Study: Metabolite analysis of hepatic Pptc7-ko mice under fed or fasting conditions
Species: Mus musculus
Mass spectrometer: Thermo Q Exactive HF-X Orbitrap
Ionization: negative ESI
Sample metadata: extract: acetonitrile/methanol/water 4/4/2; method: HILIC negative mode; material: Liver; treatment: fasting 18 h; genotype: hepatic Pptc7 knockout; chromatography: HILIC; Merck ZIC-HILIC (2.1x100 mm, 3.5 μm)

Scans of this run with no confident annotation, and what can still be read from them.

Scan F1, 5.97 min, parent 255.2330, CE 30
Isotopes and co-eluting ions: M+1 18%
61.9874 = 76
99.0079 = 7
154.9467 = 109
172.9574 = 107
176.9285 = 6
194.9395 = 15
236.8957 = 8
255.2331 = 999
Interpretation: The ion is C16H31O2-. This scan alone may not settle the call.

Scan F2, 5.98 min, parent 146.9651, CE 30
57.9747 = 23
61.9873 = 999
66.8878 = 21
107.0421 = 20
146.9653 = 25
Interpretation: Likely inorganic or metal-containing ion. Estimated probability 0.65.

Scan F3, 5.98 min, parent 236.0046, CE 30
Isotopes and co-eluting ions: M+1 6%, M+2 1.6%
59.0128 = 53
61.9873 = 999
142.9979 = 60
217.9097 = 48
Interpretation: Formula candidates: C6H6NO9- (77% of fragment height); C7H10NO4S2- (83% of fragment height). Assuming C6H6NO9-: main product ions: 142.9979 C5H3O5-, 59.0128 C2H3O2-. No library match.

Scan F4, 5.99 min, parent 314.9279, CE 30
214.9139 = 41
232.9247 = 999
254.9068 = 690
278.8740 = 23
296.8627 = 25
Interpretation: Likely inorganic or metal-containing ion. Estimated probability 0.80.

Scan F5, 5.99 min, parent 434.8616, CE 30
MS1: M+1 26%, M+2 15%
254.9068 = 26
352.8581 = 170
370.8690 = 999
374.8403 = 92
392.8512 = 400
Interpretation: Likely inorganic or metal-containing ion. Estimated probability 0.80.

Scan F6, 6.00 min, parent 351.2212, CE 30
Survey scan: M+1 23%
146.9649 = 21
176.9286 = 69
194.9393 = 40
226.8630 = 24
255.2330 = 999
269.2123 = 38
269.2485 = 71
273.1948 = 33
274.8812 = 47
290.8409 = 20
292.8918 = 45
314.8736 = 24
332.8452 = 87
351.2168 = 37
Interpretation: Formula candidates: C17H35O5S- (38% of fragment height). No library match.

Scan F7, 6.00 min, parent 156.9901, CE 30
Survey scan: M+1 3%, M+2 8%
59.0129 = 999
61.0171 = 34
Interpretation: Losses from the precursor: H3PO4 to 59.0129. No formula scored well. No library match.

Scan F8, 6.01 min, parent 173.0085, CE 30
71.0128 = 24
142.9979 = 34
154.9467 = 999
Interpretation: Ion formula probably C6H5O6-. This spectrum alone may not be enough to confirm it. Some main peaks are unassigned, so the spectrum may be mixed. The spectrum may be mixed.

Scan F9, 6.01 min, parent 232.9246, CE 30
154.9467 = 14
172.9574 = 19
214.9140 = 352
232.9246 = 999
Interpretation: Likely inorganic or metal-containing ion. Estimated probability 0.80.

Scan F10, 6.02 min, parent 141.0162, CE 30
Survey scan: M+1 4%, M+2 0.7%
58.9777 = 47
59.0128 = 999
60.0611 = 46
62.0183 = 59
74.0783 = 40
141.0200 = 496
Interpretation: Ion formula probably C4H6NaO4-. Another ion of the same compound would help confirm this. Estimated probability 0.73.

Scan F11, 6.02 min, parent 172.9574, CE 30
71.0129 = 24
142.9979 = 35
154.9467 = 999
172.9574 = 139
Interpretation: Likely inorganic or metal-containing ion. Estimated probability 0.80.

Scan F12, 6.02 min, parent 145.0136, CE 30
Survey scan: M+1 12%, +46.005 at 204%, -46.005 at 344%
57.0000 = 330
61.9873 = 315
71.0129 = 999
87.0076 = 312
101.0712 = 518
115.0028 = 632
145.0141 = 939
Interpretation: Losses from the precursor: CH2O to 115.0028, C2H2O3 to 71.0129. Ion formula probably C5H5O5-. Estimated probability 0.80.

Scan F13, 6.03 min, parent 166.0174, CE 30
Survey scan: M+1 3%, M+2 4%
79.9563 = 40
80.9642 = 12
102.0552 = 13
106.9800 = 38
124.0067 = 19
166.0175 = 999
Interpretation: Losses from the precursor: C2H2O to 124.0067. Likely N-Acetyltaurine, CC(=O)NCCS(=O)(=O)O (C4H9NO4S, [M-H]-). Likely class: Organic sulfonic acids and derivatives. Estimated probability 0.75.
Chance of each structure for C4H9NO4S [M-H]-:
- N-Acetyltaurine, CC(=O)NCCS(=O)(=O)O: 75%
- none of these: 25%

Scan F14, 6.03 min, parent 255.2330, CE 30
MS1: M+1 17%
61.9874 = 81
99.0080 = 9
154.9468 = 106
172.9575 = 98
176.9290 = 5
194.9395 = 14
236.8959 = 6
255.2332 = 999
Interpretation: The ion is C16H31O2-. This scan alone may not settle the call.

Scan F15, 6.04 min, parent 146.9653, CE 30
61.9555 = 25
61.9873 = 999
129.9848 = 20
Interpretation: Likely inorganic or metal-containing ion. Estimated probability 0.65.
